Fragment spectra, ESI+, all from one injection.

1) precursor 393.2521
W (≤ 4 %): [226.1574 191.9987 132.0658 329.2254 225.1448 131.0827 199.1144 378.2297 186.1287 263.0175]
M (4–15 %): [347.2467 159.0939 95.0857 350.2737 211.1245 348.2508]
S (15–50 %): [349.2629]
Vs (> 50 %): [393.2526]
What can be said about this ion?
Ion formula probably C25H33N2O2+. RT 4.9 min.

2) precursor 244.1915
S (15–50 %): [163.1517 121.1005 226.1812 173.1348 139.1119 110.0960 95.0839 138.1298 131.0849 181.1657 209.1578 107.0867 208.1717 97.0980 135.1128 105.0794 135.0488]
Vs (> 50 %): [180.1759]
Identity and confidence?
Ion formula probably C13H26NO3+. RT 5.1 min.

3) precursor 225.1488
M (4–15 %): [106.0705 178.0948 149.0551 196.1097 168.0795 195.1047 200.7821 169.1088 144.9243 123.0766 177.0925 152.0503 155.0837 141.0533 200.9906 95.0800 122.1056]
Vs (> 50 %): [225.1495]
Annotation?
Ion formula probably C13H21O3+. This scan alone may not settle the call. RT 5.5 min.

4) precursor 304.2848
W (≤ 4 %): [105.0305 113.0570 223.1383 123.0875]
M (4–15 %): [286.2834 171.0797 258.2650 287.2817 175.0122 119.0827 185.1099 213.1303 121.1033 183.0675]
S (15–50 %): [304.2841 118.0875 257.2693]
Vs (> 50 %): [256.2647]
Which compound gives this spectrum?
Tentatively N,N-bis(2-hydroxyethyl)tridecan-1-amine oxide, CCCCCCCCCCCCC[N+]([O-])(CCO)CCO or a related isomer (C17H37NO3, [M+H]+). Likely class: Organonitrogen compounds. This scan alone may not settle the call. (p = 0.56). RT 5.7 min.
Peak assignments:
118.0875: C5H12NO2+
256.2647: C16H34NO+ (CH4O2 lost)
304.2841: C17H38NO3+ precursor
Structure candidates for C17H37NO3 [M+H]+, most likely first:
N,N-bis(2-hydroxyethyl)tridecan-1-amine oxide, CCCCCCCCCCCCC[N+]([O-])(CCO)CCO (0.56)
none of these (0.44)

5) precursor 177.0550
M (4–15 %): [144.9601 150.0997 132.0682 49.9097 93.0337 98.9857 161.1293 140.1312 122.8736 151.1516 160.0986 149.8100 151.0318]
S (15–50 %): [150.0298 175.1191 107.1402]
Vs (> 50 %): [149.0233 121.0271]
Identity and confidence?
Ion C10H9O3+, likely [M+H]+ of C10H8O3; structure open. (p = 0.70). RT 5.8 min.
Peak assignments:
93.0337: C6H5O+ (C4H4O2 lost)
121.0271: C7H5O2+ (C3H4O lost)
149.0233: C8H5O3+ (C2H4 lost)

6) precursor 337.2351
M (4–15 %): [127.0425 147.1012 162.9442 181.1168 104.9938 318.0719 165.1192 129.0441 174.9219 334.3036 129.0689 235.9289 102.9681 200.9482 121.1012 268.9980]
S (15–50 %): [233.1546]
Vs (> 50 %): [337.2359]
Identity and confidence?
Ion formula probably C20H33O4+. RT 6.3 min.

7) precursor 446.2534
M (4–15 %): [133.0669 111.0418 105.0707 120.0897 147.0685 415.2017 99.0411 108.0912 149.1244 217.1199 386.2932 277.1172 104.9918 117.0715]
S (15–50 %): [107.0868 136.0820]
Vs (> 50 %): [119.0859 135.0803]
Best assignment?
Ion C25H36NO6+, likely [M+NH4]+ of C25H32O6; structure open. This scan alone may not settle the call. (p = 0.83). RT 6.4 min.
Peak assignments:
105.0707: C8H9+
107.0868: C8H11+
117.0715: C9H9+
119.0859: C9H11+
135.0803: C9H11O+
217.1199: C14H17O2+
Structure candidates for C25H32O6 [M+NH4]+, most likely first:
Cc1ccc(C2OC(C(O)CO)C3OC(c4ccc(C)c(C)c4)OC(C)C3O2)cc1C (0.12)
Cc1ccc(C2OC3COC(c4ccc(C(C)C)cc4)OC3C(C(O)CO)O2)cc1C (0.08)
Cc1ccc(C2OCC3OC(c4ccc(C(C)C)cc4)OC(C(O)CO)C3O2)cc1C (0.05)
none of these (0.75)

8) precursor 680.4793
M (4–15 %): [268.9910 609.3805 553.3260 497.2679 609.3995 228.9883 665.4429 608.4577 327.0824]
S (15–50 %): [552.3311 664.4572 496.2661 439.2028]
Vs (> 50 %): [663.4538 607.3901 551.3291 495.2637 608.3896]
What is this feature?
Ion formula probably C42H67NO4P+. (p = 0.58). RT 7.8 min.
Peak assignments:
439.2028: C26H32O4P+
495.2637: C30H40O4P+
551.3291: C34H48O4P+
607.3901: C38H56O4P+ (C4H11N lost)
608.3896: C37H55NO4P+ (C5H12 lost)
609.3995: C38H58O4P+ (C4H9N lost)
663.4538: C42H64O4P+ (NH3 lost)

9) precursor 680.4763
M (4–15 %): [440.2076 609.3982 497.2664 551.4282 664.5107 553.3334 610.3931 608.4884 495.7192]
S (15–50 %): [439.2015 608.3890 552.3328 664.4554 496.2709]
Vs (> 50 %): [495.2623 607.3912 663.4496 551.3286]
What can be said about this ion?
Ion formula probably C42H67NO4P+. Likely class: Organic phosphoric acids and derivatives. (p = 0.86). RT 8.0 min.
Peak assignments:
439.2015: C26H32O4P+
495.2623: C30H40O4P+
551.3286: C34H48O4P+
607.3912: C38H56O4P+ (C4H11N lost)
608.3890: C37H55NO4P+ (C5H12 lost)
663.4496: C42H64O4P+ (NH3 lost)

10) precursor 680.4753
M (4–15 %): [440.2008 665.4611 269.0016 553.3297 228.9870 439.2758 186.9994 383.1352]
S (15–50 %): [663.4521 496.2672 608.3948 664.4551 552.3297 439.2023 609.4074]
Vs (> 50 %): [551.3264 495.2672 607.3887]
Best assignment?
Ion formula probably C42H67NO4P+. Likely class: Organic phosphoric acids and derivatives. (p = 0.86). RT 8.1 min.
Peak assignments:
439.2023: C26H32O4P+
440.2008: C25H31NO4P+
495.2672: C30H40O4P+
551.3264: C34H48O4P+
607.3887: C38H56O4P+ (C4H11N lost)
609.4074: C38H58O4P+ (C4H9N lost)
663.4521: C42H64O4P+ (NH3 lost)
664.4551: C41H63NO4P+ (CH4 lost)

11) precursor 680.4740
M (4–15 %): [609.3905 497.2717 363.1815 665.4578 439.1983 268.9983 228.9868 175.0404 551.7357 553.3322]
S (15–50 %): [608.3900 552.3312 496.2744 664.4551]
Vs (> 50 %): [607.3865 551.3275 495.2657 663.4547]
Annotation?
Ion formula probably C42H67NO4P+. (p = 0.75). RT 8.2 min.
Peak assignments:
439.1983: C26H32O4P+
495.2657: C30H40O4P+
551.3275: C34H48O4P+
607.3865: C38H56O4P+ (C4H11N lost)
663.4547: C42H64O4P+ (NH3 lost)
664.4551: C41H63NO4P+ (CH4 lost)

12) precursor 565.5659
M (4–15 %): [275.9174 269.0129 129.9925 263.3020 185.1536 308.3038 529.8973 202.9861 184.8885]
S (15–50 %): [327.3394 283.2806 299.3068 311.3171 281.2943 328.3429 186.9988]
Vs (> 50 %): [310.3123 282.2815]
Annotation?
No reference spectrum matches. Ranked ion formulas (unconfirmed): C36H73N2O2+ (54% of fragment height). RT 8.5 min.

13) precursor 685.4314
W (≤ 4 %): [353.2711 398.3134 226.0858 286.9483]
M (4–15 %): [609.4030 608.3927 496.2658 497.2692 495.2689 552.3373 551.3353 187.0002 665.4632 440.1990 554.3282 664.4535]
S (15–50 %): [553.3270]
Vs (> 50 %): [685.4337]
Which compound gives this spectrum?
Ion formula probably C42H63NaO4P+. Another ion of the same compound would help confirm this. RT 8.9 min.

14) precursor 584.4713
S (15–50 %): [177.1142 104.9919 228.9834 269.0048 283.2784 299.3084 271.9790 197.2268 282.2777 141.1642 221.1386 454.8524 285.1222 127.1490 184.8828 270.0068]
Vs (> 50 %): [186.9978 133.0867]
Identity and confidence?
Ion formula probably C30H66NO9+. This scan alone may not settle the call. Much of the strong signal is not assigned to this ion. RT 8.9 min.

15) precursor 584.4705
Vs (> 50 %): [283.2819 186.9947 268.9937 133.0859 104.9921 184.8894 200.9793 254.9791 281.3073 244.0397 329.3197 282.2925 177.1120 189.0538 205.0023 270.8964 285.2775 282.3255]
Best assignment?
Ion formula probably C30H66NO9+. Much of the strong signal is not assigned to this ion. RT 8.9 min.

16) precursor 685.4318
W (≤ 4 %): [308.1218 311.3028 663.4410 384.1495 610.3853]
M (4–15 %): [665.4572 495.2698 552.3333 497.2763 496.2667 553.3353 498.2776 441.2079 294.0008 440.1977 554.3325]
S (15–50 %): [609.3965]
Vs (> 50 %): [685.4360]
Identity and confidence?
Ion formula probably C42H63NaO4P+. Another ion of the same compound would help confirm this. RT 8.9 min.

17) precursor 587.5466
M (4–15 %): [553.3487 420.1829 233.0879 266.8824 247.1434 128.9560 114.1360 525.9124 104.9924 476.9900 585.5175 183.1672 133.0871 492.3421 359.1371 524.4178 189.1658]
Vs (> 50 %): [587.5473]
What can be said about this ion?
The ion is C36H72N2NaO2+. Another ion of the same compound would help confirm this. RT 8.9 min.

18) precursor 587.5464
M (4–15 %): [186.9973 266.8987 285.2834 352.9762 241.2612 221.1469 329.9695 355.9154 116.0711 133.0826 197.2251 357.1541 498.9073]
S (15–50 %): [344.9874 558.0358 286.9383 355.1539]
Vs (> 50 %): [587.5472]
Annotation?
The ion is C36H72N2NaO2+. Another ion of the same compound would help confirm this. Much of the strong signal is not assigned to this ion. RT 8.9 min.

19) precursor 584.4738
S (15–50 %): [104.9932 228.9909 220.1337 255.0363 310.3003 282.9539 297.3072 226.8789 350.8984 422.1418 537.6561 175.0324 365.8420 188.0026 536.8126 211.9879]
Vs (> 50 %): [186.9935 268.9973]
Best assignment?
Ion formula probably C30H66NO9+. This scan alone may not settle the call. Much of the strong signal is not assigned to this ion. RT 8.9 min.

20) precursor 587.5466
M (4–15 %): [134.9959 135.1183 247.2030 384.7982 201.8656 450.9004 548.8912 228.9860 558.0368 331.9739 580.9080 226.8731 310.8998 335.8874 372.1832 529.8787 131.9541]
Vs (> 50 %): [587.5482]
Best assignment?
The ion is C36H72N2NaO2+. Another ion of the same compound would help confirm this. RT 9.0 min.

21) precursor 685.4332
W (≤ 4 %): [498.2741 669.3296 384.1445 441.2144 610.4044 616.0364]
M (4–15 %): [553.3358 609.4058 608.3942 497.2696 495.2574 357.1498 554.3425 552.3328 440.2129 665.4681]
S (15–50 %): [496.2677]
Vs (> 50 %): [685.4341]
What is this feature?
Ion formula probably C42H63NaO4P+. Another ion of the same compound would help confirm this. RT 9.0 min.

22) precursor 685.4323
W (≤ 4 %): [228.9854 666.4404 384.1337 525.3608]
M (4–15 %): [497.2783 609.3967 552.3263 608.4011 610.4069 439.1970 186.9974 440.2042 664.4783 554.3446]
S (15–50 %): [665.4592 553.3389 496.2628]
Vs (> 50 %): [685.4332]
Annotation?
Ion formula probably C42H63NaO4P+. Another ion of the same compound would help confirm this. RT 9.0 min.

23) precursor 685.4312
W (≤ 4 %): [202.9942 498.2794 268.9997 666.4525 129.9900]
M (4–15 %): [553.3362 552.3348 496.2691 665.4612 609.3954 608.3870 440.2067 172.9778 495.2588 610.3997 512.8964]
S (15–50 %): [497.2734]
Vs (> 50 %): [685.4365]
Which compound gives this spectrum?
Ion formula probably C42H63NaO4P+. Another ion of the same compound would help confirm this. RT 9.0 min.

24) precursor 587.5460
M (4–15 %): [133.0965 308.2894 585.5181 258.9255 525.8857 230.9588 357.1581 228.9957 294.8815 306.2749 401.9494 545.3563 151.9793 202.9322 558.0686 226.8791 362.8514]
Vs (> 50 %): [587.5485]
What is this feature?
Ion formula probably C36H72N2NaO2+. Another ion of the same compound would help confirm this. RT 9.1 min.

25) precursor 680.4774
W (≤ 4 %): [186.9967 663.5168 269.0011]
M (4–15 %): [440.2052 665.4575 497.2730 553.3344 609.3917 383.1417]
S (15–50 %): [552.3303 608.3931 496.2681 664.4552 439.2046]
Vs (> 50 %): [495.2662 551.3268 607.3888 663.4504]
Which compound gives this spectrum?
Ion formula probably C42H67NO4P+. (p = 0.86). RT 9.1 min.
Peak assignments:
383.1417: C22H24O4P+
439.2046: C26H32O4P+
495.2662: C30H40O4P+
551.3268: C34H48O4P+
607.3888: C38H56O4P+ (C4H11N lost)
608.3931: C37H55NO4P+ (C5H12 lost)
663.4504: C42H64O4P+ (NH3 lost)

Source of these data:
Mass spectrometer: impact
Study design: Marine sea surface water and sea spray aerosol samples were collected over a period of weeks in a mesocosm-type study (CAICE). Surface water was extracted on C18 or carbon (CARB) solid-phase filters and compared with aerosol samples by LC-MS.
Sample: extract: carbon solid-phase filter; material: sea surface water; method: injection 20 uL
Project: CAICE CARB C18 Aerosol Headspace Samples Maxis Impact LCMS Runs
Tags: CAICE
Repository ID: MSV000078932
